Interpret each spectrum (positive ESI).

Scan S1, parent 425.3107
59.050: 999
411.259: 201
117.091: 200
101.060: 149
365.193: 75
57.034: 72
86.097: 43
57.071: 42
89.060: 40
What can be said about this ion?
[M+H]+ of C21H44O8; probably PPG (7), CC(O)COC(C)COC(C)COC(C)COC(C)COC(C)COC(C)CO or a near isomer. Estimated probability 0.85. Observed at 2461 s.
Candidates for C21H44O8 [M+H]+, with the chance of each: 0.33 PPG (7), CC(O)COC(C)COC(C)COC(C)COC(C)COC(C)COC(C)CO; 0.06 CC(O)COCC(C)OCC(C)OCC(C)OCC(C)OCC(C)OCC(C)O; 0.61 none of these
Peaks: 57.034 C3H5O+; 57.071 C4H9+; 59.050 C3H7O+; 89.060 C4H9O2+; 101.060 C5H9O2+; 117.091 C6H13O2+

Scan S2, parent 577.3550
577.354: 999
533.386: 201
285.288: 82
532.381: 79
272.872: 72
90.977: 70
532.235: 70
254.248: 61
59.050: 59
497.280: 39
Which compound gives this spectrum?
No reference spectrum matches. Formula: undetermined. Low-mass fragments fit 59.050 C3H7O+. Observed at 2462 s.

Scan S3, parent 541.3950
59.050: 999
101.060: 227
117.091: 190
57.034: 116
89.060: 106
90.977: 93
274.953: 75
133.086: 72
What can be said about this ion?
Tentatively PPG (9), CC(O)COC(C)COC(C)COC(C)COC(C)COC(C)COC(C)COC(C)COC(C)CO (C27H56O10, [M+H]+). Class: Organooxygen compounds. Estimated probability 0.63. Observed at 2464 s.
Candidates for C27H56O10 [M+H]+, with the chance of each: 0.63 PPG (9), CC(O)COC(C)COC(C)COC(C)COC(C)COC(C)COC(C)COC(C)COC(C)CO; 0.37 none of these
Peaks: 57.034 C3H5O+; 59.050 C3H7O+; 89.060 C4H9O2+; 101.060 C5H9O2+; 117.091 C6H13O2+; 133.086 C6H13O3+

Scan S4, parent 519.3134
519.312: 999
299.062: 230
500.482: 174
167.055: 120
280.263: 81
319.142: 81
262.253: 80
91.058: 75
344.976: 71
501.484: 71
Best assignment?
Likely siloxane background ion. This scan alone may not settle the call. Estimated probability 0.93. Observed at 2466 s.

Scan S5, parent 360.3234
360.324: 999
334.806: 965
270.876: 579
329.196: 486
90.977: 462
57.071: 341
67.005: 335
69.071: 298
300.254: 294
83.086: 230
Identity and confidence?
Best ion formula, uncertain: C22H43NNaO+. Another ion of the same compound would help confirm this. Observed at 2467 s.

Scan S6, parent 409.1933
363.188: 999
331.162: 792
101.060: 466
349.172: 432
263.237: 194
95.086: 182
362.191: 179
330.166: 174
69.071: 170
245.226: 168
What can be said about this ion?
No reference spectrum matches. Formula: undetermined. Precursor loses CH2O2 to 363.188, C2H4O2 to 349.172. Low-mass fragments fit 101.060 C5H9O2+, 95.086 C7H11+, 69.071 C5H9+. Observed at 2467 s.

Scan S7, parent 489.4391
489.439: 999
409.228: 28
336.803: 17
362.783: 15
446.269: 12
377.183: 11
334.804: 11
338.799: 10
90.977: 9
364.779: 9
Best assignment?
The ion is C29H58N2NaO2+. Another ion of the same compound would help confirm this. Observed at 2471 s.

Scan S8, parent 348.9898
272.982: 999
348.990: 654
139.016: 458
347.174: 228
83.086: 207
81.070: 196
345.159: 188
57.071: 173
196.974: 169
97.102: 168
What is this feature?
Ion C9H18Cl3NaO4P+, likely [M+Na]+ of C9H18Cl3O4P; structure open. Observed at 2473 s.

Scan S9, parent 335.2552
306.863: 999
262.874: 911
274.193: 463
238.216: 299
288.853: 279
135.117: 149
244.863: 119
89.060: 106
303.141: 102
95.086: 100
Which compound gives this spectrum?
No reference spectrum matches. Formula: undetermined. Low-mass fragments fit 135.117 C10H15+, 95.086 C7H11+, 89.060 C4H9O2+. Observed at 2474 s.

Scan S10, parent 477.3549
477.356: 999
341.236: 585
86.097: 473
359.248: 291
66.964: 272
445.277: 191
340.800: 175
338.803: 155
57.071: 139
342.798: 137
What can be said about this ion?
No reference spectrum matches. Formula: undetermined. Low-mass fragments fit 86.097 C5H12N+. Possible markers: 86.097 (leucine or isoleucine immonium). Observed at 2474 s.

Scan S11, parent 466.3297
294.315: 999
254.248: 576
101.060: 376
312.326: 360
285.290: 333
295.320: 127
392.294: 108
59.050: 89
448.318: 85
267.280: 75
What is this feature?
The ion is C23H49NO6P+. Observed at 2476 s.

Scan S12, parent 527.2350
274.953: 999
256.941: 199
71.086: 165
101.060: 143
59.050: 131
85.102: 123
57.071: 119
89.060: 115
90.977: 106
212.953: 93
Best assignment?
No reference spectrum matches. Formula: undetermined. Low-mass fragments fit 101.060 C5H9O2+, 89.060 C4H9O2+, 85.102 C6H13+, 71.086 C5H11+. Observed at 2476 s.

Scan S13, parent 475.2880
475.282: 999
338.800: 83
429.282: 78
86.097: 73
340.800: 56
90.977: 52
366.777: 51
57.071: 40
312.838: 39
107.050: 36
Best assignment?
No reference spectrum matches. Formula: undetermined. Low-mass fragments fit 107.050 C7H7O+, 86.097 C5H12N+. Possible markers: 86.097 (leucine or isoleucine immonium). Observed at 2480 s.

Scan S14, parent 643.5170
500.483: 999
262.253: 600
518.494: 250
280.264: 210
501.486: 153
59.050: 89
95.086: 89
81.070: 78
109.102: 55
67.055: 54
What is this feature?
Tentatively CCCCCCCCCC=CCCC=CC(O)C(COP(=O)(O)CCN)NC(=O)CCCCCCCCCCCCCCC or a related isomer (C36H71N2O5P, [M+H]+). Class: Sphingolipids. Estimated probability 0.52. Observed at 2481 s.
Candidates for C36H71N2O5P [M+H]+, with the chance of each: 0.38 CCCCCCCCCC=CCCC=CC(O)C(COP(=O)(O)CCN)NC(=O)CCCCCCCCCCCCCCC; 0.62 none of these
Peaks: 59.050 C3H7O+; 67.055 C5H7+; 81.070 C6H9+; 95.086 C7H11+; 109.102 C8H13+; 262.253 C18H32N+; 280.264 C18H34NO+; 500.483 C34H62NO+; 518.494 C34H64NO2+

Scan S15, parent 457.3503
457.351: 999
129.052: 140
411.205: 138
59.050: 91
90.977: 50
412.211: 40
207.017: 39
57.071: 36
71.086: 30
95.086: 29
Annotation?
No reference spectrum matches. Formula: undetermined. Low-mass fragments fit 95.086 C7H11+. Observed at 2483 s.

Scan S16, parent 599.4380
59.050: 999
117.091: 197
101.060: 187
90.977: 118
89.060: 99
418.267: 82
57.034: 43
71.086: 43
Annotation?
Tentatively CC(O)COC(C)COC(C)COC(C)COC(C)COCC(C)OCC(C)OCC(C)OCC(C)OCC(C)O or a related isomer (C30H62O11, [M+H]+). Estimated probability 0.52. Observed at 2485 s.
Candidates for C30H62O11 [M+H]+, with the chance of each: 0.30 PPG (10), CC(O)COC(C)COC(C)COC(C)COC(C)COC(C)COC(C)COC(C)COC(C)COC(C)CO; 0.13 CC(O)COC(C)COC(C)COC(C)COC(C)COCC(C)OCC(C)OCC(C)OCC(C)OCC(C)O; 0.57 none of these
Peaks: 57.034 C3H5O+; 59.050 C3H7O+; 71.086 C5H11+; 89.060 C4H9O2+; 101.060 C5H9O2+; 117.091 C6H13O2+

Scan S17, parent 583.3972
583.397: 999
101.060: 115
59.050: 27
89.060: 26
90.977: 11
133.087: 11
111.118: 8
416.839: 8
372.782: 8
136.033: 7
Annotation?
Ion C34H56NaO6+, likely [M+Na]+ of C34H56O6; structure open. Another ion of the same compound would help confirm this. Estimated probability 0.89. Observed at 2486 s.
Peaks: 59.050 C3H7O+; 101.060 C5H9O2+; 111.118 C8H15+; 583.397 C34H56NaO6+ (precursor)

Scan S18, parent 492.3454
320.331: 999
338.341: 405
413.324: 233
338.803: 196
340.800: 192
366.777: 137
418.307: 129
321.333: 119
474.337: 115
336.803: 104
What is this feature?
The ion is C25H51NO6P+. Observed at 2487 s.

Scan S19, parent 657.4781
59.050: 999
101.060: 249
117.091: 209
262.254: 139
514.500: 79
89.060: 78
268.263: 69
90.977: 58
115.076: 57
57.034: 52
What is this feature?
Likely PPG (11), CC(O)COC(C)COC(C)COC(C)COC(C)COC(C)COC(C)COC(C)COC(C)COC(C)COC(C)CO (C33H68O12, [M+H]+). Estimated probability 0.85. Observed at 2489 s.
Candidates for C33H68O12 [M+H]+, with the chance of each: 0.85 PPG (11), CC(O)COC(C)COC(C)COC(C)COC(C)COC(C)COC(C)COC(C)COC(C)COC(C)COC(C)CO; 0.15 none of these
Peaks: 57.034 C3H5O+; 59.050 C3H7O+; 89.060 C4H9O2+ (piece *COC(C)CO); 101.060 C5H9O2+; 115.076 C6H11O2+; 117.091 C6H13O2+

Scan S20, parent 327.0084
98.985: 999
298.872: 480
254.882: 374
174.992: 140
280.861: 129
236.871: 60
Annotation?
Best ion formula, uncertain: C9H19Cl3O4P+. Observed at 2489 s.

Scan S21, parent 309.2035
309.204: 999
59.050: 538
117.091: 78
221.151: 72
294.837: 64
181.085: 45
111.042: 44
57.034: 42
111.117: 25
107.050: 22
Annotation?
Tentatively 2,2,4-Trimethyl-1,3-pentadienol diisobutyrate, CC(C)C(=O)OCC(C)(C)C(OC(=O)C(C)C)C(C)C or a related isomer (C16H30O4, [M+Na]+). Estimated probability 0.61. Observed at 2489 s.
Candidates for C16H30O4 [M+Na]+, with the chance of each: 0.30 2,2,4-Trimethyl-1,3-pentadienol diisobutyrate, CC(C)C(=O)OCC(C)(C)C(OC(=O)C(C)C)C(C)C; 0.70 none of these
Peaks: 57.034 C3H5O+; 59.050 C3H7O+; 107.050 C7H7O+; 111.042 C4H8NaO2+; 111.117 C8H15+; 117.091 C6H13O2+; 221.151 C12H22NaO2+ loss of C4H8O2; 309.204 C16H30NaO4+ (precursor)

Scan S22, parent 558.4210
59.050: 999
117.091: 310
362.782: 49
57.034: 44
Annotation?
Tentatively PPG (9), CC(O)COC(C)COC(C)COC(C)COC(C)COC(C)COC(C)COC(C)COC(C)CO (C27H56O10, [M+NH4]+). Estimated probability 0.57. Observed at 2489 s.
Candidates for C27H56O10 [M+NH4]+, with the chance of each: 0.57 PPG (9), CC(O)COC(C)COC(C)COC(C)COC(C)COC(C)COC(C)COC(C)COC(C)CO; 0.43 none of these
Peaks: 57.034 C3H5O+; 59.050 C3H7O+; 117.091 C6H13O2+

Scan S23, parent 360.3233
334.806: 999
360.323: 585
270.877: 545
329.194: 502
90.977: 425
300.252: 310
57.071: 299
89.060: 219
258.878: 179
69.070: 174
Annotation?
Best ion formula, uncertain: C22H43NNaO+. Another ion of the same compound would help confirm this. Observed at 2492 s.

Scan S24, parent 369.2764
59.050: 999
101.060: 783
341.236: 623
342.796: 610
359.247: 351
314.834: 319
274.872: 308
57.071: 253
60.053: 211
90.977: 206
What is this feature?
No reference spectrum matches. Formula: undetermined. Low-mass fragments fit 101.060 C5H9O2+. Observed at 2493 s.

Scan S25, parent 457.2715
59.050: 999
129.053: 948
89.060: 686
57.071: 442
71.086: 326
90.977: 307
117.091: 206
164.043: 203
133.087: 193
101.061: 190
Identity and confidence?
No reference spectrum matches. Formula: undetermined. Low-mass fragments fit 133.087 C6H13O3+, 117.091 C6H13O2+, 89.060 C4H9O2+, 71.086 C5H11+. Possible markers: 133.087 (polyethylene glycol unit), 89.060 (polyethylene glycol unit). Observed at 2494 s.

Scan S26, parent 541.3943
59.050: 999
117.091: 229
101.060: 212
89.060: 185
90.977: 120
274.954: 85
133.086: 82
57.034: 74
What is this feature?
Tentatively PPG (9), CC(O)COC(C)COC(C)COC(C)COC(C)COC(C)COC(C)COC(C)COC(C)CO (C27H56O10, [M+H]+). Estimated probability 0.63. Observed at 2494 s.
Candidates for C27H56O10 [M+H]+, with the chance of each: 0.63 PPG (9), CC(O)COC(C)COC(C)COC(C)COC(C)COC(C)COC(C)COC(C)COC(C)CO; 0.37 none of these
Peaks: 57.034 C3H5O+; 59.050 C3H7O+; 89.060 C4H9O2+; 101.060 C5H9O2+; 117.091 C6H13O2+; 133.086 C6H13O3+

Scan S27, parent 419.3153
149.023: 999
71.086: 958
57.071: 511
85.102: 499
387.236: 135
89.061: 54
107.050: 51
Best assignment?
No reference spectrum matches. Formula: undetermined. Low-mass fragments fit 149.023 C8H5O3+, 85.102 C6H13+, 71.086 C5H11+. Possible markers: 149.023 (phthalate). Observed at 2500 s.

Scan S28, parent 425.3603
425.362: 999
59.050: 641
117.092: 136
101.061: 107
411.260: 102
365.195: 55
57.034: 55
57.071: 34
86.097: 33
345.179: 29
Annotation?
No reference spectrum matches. Formula: undetermined. Low-mass fragments fit 117.092 C6H13O2+, 86.097 C5H12N+. Observed at 2500 s.

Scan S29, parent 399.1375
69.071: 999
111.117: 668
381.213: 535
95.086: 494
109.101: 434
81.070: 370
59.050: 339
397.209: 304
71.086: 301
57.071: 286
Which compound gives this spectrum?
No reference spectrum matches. Formula: undetermined. Low-mass fragments fit 111.117 C8H15+, 109.101 C8H13+, 95.086 C7H11+, 81.070 C6H9+, 71.086 C5H11+, 69.071 C5H9+. Observed at 2502 s.

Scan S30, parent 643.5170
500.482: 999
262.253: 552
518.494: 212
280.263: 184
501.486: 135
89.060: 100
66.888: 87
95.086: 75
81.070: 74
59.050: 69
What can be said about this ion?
The ion is C36H72N2O5P+. Observed at 2503 s.

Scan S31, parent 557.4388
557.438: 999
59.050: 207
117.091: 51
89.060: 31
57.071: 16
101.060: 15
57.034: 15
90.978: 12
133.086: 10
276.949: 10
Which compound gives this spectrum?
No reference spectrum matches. Formula: undetermined. Low-mass fragments fit 117.091 C6H13O2+, 101.060 C5H9O2+, 89.060 C4H9O2+. Possible markers: 89.060 (polyethylene glycol unit). Observed at 2504 s.

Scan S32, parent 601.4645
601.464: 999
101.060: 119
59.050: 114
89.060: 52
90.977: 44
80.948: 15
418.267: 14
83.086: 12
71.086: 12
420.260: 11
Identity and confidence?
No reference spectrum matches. Formula: undetermined. Low-mass fragments fit 101.060 C5H9O2+, 89.060 C4H9O2+, 83.086 C6H11+, 71.086 C5H11+. Possible markers: 89.060 (polyethylene glycol unit). Observed at 2505 s.

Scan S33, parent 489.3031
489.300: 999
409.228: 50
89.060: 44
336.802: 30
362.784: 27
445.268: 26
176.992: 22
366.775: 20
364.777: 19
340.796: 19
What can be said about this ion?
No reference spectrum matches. Formula: undetermined. Low-mass fragments fit 89.060 C4H9O2+. Possible markers: 89.060 (polyethylene glycol unit). Observed at 2506 s.

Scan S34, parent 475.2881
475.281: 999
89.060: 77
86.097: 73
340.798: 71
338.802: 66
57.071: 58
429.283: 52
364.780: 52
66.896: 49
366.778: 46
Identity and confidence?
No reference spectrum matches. Formula: undetermined. Precursor loses CH2O2 to 429.283. Low-mass fragments fit 89.060 C4H9O2+, 86.097 C5H12N+. Possible markers: 89.060 (polyethylene glycol unit), 86.097 (leucine or isoleucine immonium). Observed at 2506 s.

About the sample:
Species: Bathymodiolus gladius
Acquired on: Q Exactive
Preparation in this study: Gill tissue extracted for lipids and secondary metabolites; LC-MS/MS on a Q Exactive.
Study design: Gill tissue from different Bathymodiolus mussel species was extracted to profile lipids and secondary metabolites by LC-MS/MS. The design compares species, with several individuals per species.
Material: gill tissue
Title: Bathymodiolus comp
